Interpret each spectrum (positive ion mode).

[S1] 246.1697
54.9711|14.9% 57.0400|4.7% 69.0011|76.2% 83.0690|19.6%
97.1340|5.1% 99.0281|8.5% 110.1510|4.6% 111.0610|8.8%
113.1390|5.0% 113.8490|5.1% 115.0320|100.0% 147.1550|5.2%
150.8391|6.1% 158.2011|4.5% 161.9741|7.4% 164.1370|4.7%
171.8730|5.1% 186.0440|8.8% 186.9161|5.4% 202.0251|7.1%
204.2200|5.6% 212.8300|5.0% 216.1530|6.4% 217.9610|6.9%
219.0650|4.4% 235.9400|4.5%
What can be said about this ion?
Ion formula probably C12H24NO4+. This scan alone may not settle the call. Some main peaks are unassigned, so the spectrum may be mixed. Retention 51.0 min.

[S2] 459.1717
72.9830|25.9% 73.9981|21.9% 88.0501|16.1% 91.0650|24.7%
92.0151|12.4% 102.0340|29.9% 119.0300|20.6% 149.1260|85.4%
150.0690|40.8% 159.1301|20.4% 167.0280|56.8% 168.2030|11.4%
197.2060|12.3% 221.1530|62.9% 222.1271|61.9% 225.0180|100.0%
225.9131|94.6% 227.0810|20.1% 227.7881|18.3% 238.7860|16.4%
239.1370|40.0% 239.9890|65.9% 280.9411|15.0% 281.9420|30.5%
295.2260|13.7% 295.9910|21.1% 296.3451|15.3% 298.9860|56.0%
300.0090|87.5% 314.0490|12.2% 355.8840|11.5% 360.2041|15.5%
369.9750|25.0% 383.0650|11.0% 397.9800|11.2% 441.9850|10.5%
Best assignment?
Not annotated. Retention 51.0 min.

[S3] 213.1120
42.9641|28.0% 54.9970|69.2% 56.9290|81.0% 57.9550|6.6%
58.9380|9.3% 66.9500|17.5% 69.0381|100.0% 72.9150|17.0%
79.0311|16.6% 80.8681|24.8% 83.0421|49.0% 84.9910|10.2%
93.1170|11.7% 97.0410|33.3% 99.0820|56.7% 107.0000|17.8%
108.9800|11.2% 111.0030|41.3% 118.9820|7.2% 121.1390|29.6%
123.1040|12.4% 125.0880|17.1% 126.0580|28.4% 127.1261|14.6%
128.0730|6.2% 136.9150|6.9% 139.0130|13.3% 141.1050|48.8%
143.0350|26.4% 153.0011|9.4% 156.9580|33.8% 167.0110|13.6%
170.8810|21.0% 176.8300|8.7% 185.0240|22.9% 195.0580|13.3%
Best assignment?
Not annotated. Retention 51.0 min.

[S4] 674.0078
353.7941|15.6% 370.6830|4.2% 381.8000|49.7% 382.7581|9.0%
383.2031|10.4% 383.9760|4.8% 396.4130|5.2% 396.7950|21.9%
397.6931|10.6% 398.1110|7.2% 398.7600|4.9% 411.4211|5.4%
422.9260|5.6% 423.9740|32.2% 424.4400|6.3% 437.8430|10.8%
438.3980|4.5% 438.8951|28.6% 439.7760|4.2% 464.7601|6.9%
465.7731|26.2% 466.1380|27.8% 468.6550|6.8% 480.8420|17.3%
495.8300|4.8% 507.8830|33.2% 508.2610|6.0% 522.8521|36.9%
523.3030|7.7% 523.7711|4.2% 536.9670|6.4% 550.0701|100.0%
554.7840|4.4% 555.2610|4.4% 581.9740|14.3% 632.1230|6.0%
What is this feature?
Likely inorganic or metal-containing ion. Estimated probability 0.65. Retention 51.0 min.

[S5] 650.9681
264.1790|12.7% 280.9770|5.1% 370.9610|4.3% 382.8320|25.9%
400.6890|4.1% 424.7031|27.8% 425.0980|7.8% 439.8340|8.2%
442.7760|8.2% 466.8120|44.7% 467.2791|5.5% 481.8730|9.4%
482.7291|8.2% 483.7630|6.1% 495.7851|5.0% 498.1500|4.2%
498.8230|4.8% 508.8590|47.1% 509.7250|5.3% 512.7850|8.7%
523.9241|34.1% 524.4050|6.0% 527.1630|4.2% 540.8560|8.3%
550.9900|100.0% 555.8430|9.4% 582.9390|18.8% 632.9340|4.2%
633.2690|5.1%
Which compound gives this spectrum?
Likely inorganic or metal-containing ion. Estimated probability 0.65. Retention 51.0 min.

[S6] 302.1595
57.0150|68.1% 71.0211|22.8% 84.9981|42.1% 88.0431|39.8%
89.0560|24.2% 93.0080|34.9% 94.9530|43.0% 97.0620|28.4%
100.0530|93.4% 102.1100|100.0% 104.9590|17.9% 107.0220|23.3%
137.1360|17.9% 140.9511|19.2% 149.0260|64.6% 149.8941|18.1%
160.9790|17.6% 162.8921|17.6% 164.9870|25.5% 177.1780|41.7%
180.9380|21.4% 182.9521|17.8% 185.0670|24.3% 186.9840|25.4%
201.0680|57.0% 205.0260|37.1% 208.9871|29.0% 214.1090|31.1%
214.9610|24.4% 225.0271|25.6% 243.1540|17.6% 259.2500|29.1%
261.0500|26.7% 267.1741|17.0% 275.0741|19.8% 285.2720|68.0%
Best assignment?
Composition C14H24NO6+; not identified further. This scan alone may not settle the call. Some main peaks are unassigned, so the spectrum may be mixed. Retention 51.0 min.

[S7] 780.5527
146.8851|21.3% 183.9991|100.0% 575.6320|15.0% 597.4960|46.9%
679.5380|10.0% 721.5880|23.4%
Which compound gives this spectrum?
Likely the lipid PC 36:5 (C44H79NO8P, [M]+). Estimated probability 0.74. Retention 51.0 min.
Peaks: 183.9991 C3H7NO6P+ | 679.5380 C41H76O5P+

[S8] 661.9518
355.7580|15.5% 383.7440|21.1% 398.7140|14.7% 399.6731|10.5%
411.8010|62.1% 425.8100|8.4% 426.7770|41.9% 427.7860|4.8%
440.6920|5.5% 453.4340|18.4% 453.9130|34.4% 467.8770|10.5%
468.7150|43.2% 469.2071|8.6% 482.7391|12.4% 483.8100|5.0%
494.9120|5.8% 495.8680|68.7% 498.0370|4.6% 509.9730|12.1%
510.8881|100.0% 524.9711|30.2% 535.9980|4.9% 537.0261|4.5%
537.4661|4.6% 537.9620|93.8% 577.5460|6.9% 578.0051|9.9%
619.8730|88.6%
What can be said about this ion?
Likely inorganic or metal-containing ion. Estimated probability 0.65. Retention 51.0 min.

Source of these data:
Source: Homo sapiens
Acquired on: Orbitrap Eclipse
Method: MS/MS in quadrupole linear ion trap
Material: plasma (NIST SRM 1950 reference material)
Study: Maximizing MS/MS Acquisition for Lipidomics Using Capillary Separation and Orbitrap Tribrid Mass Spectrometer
